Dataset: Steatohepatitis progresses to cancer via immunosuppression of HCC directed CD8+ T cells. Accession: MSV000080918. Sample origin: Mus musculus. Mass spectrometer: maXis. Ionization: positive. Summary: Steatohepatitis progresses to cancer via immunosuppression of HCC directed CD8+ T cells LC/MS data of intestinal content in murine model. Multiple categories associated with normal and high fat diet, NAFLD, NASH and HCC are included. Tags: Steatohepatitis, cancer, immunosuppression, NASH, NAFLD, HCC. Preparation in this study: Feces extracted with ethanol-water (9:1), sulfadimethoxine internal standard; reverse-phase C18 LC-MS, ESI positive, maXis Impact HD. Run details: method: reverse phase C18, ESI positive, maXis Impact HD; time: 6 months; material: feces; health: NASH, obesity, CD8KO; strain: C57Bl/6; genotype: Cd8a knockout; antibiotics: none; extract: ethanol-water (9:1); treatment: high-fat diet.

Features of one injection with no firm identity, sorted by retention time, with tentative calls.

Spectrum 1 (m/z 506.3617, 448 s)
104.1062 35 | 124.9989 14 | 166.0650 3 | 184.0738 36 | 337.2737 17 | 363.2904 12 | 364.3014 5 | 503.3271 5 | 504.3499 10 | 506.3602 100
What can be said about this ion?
Likely formula C26H52NO6P ([M+H]+, ion C26H53NO6P+). Likely class: Glycerophospholipids. Estimated probability 0.85.
Peaks: 104.1062 = C5H14NO+; 124.9989 = C2H6O4P+; 166.0650 = C12H8N+; 184.0738 = C12H10NO+; 337.2737 = C21H37O3+; 506.3602 = C26H53NO6P+ precursor

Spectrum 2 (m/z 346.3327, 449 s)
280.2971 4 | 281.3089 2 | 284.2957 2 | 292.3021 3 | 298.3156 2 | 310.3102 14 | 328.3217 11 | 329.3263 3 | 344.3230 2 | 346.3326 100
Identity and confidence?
Precursor loses 2 H2O to 310.3102. Formula: undetermined. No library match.

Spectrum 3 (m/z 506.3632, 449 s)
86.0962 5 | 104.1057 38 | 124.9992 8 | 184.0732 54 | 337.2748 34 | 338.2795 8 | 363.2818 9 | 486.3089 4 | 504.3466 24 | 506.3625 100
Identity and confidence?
Low-mass fragments fit 104.1057 C5H14NO+, 86.0962 C5H12N+. Formula: undetermined. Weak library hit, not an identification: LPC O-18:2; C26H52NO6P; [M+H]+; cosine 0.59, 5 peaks.
